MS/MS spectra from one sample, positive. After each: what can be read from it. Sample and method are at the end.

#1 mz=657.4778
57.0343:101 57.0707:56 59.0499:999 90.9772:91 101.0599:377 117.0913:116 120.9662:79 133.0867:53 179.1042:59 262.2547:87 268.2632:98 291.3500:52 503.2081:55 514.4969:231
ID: Likely PPG (11), CC(O)COC(C)COC(C)COC(C)COC(C)COC(C)COC(C)COC(C)COC(C)COC(C)COC(C)CO (C33H68O12, [M+H]+). Likely class: Organooxygen compounds. Retention time: 50.4 min.
Chance of each structure for C33H68O12 [M+H]+: PPG (11), CC(O)COC(C)COC(C)COC(C)COC(C)COC(C)COC(C)COC(C)COC(C)COC(C)COC(C)CO 84% | none of these 16%
Annotated peaks: m/z 57.0343 C3H5O+ | m/z 57.0707 C4H9+ | m/z 59.0499 C3H7O+ | m/z 101.0599 C5H9O2+ | m/z 117.0913 C6H13O2+ | m/z 133.0867 C6H13O3+

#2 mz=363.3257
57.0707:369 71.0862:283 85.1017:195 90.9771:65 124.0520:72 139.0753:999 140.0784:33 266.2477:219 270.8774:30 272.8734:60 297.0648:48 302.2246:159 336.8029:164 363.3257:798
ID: Tentatively 4-hexadecyl-1,2-dimethoxybenzene, CCCCCCCCCCCCCCCCc1ccc(OC)c(OC)c1 or a related isomer (C24H42O2, [M+H]+). Retention time: 45.8 min.
Chance of each structure for C24H42O2 [M+H]+: 4-hexadecyl-1,2-dimethoxybenzene, CCCCCCCCCCCCCCCCc1ccc(OC)c(OC)c1 52% | none of these 48%
Annotated peaks: m/z 57.0707 C4H9+ | m/z 71.0862 C5H11+ | m/z 85.1017 C6H13+ | m/z 139.0753 C8H11O2+ | m/z 363.3257 C24H43O2+ (precursor)

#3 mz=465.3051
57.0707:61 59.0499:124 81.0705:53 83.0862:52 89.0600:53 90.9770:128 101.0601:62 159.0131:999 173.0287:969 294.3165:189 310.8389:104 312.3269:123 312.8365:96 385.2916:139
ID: By mass alone: 101.0601 C5H9O2+, 89.0600 C4H9O2+, 83.0862 C6H11+, 81.0705 C6H9+. Retention time: 46.8 min.

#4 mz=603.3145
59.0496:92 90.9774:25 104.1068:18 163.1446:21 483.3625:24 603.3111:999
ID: By mass alone: 163.1446 C7H19N2O2+, 59.0496 C3H7O+. Retention time: 50.7 min.

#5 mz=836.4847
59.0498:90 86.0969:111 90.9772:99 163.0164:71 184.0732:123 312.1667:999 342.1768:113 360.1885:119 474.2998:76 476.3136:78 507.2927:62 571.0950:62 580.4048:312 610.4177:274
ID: By mass alone: 86.0969 C5H12N+, 59.0498 C3H7O+. Retention time: 51.0 min.

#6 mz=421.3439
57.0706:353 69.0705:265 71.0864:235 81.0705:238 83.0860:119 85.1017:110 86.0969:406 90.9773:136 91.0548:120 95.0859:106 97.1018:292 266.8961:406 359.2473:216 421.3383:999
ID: By mass alone: 97.1018 C7H13+, 95.0859 C7H11+, 91.0548 C7H7+, 86.0969 C5H12N+, 85.1017 C6H13+, 83.0860 C6H11+, 81.0705 C6H9+, 69.0705 C5H9+. Retention time: 46.2 min.

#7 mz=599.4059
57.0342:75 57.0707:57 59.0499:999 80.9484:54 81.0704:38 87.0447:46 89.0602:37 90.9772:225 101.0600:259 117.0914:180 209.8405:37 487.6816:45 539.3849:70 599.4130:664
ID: By mass alone: 117.0914 C6H13O2+, 101.0600 C5H9O2+. Retention time: 47.7 min.

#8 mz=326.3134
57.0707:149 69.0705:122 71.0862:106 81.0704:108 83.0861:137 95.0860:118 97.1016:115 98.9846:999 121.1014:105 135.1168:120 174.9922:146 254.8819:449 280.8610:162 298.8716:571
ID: Composition C21H41O2+; not identified further. What was isolated is the M+1 isotope of that ion. Retention time: 46.8 min.

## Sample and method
Organism or sample type: Bathymodiolus gladius
Mass spectrometer: Q Exactive
Preparation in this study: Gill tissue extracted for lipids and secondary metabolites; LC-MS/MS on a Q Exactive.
Material: gill tissue
Study: Bathymodiolus comp
